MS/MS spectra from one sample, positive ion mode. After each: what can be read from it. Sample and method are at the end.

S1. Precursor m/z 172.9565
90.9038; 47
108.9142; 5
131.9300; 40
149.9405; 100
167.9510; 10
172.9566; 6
Likely inorganic or metal-containing ion. Estimated probability 0.80. tR 5.9 min.

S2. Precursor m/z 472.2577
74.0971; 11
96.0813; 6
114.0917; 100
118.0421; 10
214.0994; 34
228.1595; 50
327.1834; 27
Ranked ion formulas (unconfirmed): C23H39ClN3O5+ (score 0.09, explains 92%). Low-mass fragments fit 114.0917 C6H12NO+, 96.0813 C6H10N+, 74.0971 C4H12N+. tR 5.9 min.

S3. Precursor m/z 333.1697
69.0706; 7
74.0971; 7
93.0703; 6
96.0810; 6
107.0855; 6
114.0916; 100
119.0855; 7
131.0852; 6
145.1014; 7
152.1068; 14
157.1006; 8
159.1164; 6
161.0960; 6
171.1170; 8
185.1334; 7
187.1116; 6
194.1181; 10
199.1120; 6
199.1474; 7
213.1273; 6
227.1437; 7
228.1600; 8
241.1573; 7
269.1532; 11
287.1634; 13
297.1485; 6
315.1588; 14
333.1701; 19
Ion formula probably C19H25O5+. This spectrum alone may not be enough to confirm it. Some main peaks are unassigned, so the spectrum may be mixed. tR 5.9 min.

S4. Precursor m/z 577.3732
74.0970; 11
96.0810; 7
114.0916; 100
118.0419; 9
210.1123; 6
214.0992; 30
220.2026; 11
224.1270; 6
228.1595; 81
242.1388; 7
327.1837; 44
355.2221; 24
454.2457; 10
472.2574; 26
Low-mass fragments fit 114.0916 C6H12NO+, 96.0810 C6H10N+, 74.0970 C4H12N+. tR 5.9 min.

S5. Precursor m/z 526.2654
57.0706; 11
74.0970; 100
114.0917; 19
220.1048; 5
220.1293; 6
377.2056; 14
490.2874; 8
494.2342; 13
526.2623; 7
Low-mass fragments fit 114.0917 C6H12NO+, 74.0970 C4H12N+. tR 6.0 min.

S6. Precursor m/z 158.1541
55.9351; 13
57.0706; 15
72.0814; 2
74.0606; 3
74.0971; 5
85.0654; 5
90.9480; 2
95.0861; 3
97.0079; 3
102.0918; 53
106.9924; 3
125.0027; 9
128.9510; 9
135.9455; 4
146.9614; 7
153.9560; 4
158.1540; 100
Ion C9H20NO+, likely [M+H]+ of C9H19NO; structure open. Estimated probability 0.87. tR 6.0 min.
Candidates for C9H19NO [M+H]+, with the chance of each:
3-methyl-N-(2-methylpropyl)butanamide, CC(C)CNC(=O)CC(C)C 0.06
N-(2-methylpropyl)pentanamide, CCCCC(=O)NCC(C)C 0.06
N,N-dibutylformamide, CCCCN(C=O)CCCC 0.05
none of these 0.83
Assigned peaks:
m/z 158.1540 C9H20NO+ (precursor)
m/z 102.0918 C5H12NO+
m/z 95.0861 C7H11+
m/z 85.0654 C5H9O+
m/z 74.0971 C4H12N+
m/z 74.0606 C3H8NO+
m/z 72.0814 C4H10N+
m/z 57.0706 C4H9+

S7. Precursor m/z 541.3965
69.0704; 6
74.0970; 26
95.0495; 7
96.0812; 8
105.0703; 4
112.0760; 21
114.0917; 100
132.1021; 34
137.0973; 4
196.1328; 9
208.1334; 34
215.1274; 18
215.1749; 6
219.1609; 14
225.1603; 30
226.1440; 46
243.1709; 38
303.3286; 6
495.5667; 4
Ranked ion formulas (unconfirmed): C28H53N4O6+ (score 0.13, explains 87%). Low-mass fragments fit 132.1021 C6H14NO2+, 114.0917 C6H12NO+, 112.0760 C6H10NO+, 96.0812 C6H10N+, 95.0495 C6H7O+, 74.0970 C4H12N+, 69.0704 C5H9+. tR 6.0 min.

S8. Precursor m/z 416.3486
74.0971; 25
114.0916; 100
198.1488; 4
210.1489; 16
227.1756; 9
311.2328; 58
Low-mass fragments fit 114.0916 C6H12NO+, 74.0971 C4H12N+. tR 6.1 min.

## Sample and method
Source given for the study: environmental samples
MS platform: Q Exactive
Run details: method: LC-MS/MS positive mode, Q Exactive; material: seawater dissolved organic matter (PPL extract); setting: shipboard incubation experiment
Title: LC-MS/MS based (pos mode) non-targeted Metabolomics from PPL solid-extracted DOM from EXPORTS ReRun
